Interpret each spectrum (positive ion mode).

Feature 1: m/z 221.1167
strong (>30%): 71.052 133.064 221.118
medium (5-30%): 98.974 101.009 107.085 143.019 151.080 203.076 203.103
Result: Ion formula C13H17O3+; adduct and structure open. This scan alone may not settle the call. Retention time: 1.4 min.

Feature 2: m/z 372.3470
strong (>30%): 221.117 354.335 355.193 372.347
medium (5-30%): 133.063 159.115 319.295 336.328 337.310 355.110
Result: Best ion formula, uncertain: C22H46NO3+. This scan alone may not settle the call. Retention time: 1.4 min.

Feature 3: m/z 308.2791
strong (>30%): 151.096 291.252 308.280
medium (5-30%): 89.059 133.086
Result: Best ion formula, uncertain: C16H38NO4+. Retention time: 1.3 min.
Possible structures for C16H34O4 [M+NH4]+ (probability): 2-[2-(2-decoxyethoxy)ethoxy]ethanol, CCCCCCCCCCOCCOCCOCCO: 20% | 2-[2-[2-(3-methylnonoxy)ethoxy]ethoxy]ethanol, CCCCCCC(C)CCOCCOCCOCCO: 4% | 2-[2-[2-(8-methylnonoxy)ethoxy]ethoxy]ethanol, CC(C)CCCCCCCOCCOCCOCCO: 4% | 2-[2-[2-(2-methylnonoxy)ethoxy]ethoxy]ethanol, CCCCCCCC(C)COCCOCCOCCO: 3% | none of these: 69%
Peaks: 151.096 C6H15O4+ | 291.252 C16H35O4+ loss of NH3 | 308.280 C16H38NO4+ precursor

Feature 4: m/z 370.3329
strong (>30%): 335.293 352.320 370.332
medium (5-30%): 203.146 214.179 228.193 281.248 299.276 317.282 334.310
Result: Likely formula C22H43NO3 ([M+H]+, ion C22H44NO3+). Retention time: 1.4 min.
Peaks: 281.248 C18H33O2+ loss of C4H11NO | 334.310 C22H40NO+ loss of 2 H2O | 335.293 C22H39O2+ loss of H2O + NH3 | 352.320 C22H42NO2+ loss of H2O | 370.332 C22H44NO3+ precursor

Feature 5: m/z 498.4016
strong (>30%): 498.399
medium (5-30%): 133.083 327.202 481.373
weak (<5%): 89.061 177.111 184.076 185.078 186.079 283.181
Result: Likely formula C25H52O8 ([M+NH4]+, ion C25H56NO8+). Class: Organooxygen compounds. Retention time: 1.4 min.
Possible structures for C25H52O8 [M+NH4]+ (probability): CCCCCCCCCCCOCCOCCOCCOCCOCCOCCOCCO: 30% | CCCCCCCCCC(C)OCCOCCOCCOCCOCCOCCOCCO (in silico): 6% | none of these: 64%
Peaks: 89.061 C4H9O2+ | 177.111 C8H17O4+ | 327.202 C14H31O8+ | 481.373 C25H53O8+ loss of NH3 | 498.399 C25H56NO8+ precursor

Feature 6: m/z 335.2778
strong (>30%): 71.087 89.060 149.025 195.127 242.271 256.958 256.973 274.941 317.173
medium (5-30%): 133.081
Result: Best ion formula, uncertain: C18H39O5+. This scan alone may not settle the call. Retention time: 1.3 min.

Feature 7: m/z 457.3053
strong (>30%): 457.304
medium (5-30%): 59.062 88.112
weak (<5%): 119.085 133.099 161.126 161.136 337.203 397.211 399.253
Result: Fragments with one fitting formula: 119.085 C9H11+, 88.112 C5H14N+. No formula scored well. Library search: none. Retention time: 1.3 min.

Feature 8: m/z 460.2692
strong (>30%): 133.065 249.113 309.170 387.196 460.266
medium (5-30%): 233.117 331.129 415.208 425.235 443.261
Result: Likely formula C26H34O6 ([M+NH4]+, ion C26H38NO6+). Retention time: 1.4 min.
Peaks: 133.065 C9H9O+ | 233.117 C14H17O3+ | 249.113 C14H17O4+ | 309.170 C17H25O5+ | 460.266 C26H38NO6+ precursor

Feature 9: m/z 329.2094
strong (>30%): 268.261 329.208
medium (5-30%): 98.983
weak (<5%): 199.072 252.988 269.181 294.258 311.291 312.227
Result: Best ion formula, uncertain: C16H34KO4+. This ion alone may not settle the call. Retention time: 1.3 min.

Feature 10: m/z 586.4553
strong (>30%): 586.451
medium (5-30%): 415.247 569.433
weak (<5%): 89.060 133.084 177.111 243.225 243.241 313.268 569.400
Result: Ion formula C29H64NO10+; adduct and structure open. This scan alone may not settle the call. Retention time: 1.4 min.

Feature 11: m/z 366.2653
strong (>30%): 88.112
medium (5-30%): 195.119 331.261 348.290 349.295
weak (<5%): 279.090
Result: Best ion formula, uncertain: C21H36NO4+. This scan alone may not settle the call. Retention time: 1.4 min.
Peaks: 88.112 C5H14N+

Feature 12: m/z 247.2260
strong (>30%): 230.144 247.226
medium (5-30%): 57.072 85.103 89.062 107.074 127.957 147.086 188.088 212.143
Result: Best ion formula, uncertain: C14H31O3+. This scan alone may not settle the call. Retention time: 1.3 min.

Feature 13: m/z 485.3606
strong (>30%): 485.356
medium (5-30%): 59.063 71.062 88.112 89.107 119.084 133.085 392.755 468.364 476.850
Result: Fragments with one fitting formula: 89.107 C4H13N2+, 88.112 C5H14N+. No formula scored well. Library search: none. Retention time: 1.3 min.

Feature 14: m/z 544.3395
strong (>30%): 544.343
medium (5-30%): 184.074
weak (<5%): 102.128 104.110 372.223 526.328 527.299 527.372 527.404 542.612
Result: Probably LPC 20:4, C28H50NO7P, as [M+H]+. Retention time: 1.3 min.
Peaks: 102.128 C6H16N+ | 184.074 C5H15NO4P+ | 526.328 C28H49NO6P+ loss of H2O | 544.343 C28H51NO7P+ precursor

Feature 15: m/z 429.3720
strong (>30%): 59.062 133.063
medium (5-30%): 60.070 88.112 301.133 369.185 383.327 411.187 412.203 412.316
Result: Fragments with one fitting formula: 88.112 C5H14N+. No formula scored well. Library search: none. Retention time: 1.3 min.

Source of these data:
Sample: method: positive mode QTOF; run type: pooled QC
Data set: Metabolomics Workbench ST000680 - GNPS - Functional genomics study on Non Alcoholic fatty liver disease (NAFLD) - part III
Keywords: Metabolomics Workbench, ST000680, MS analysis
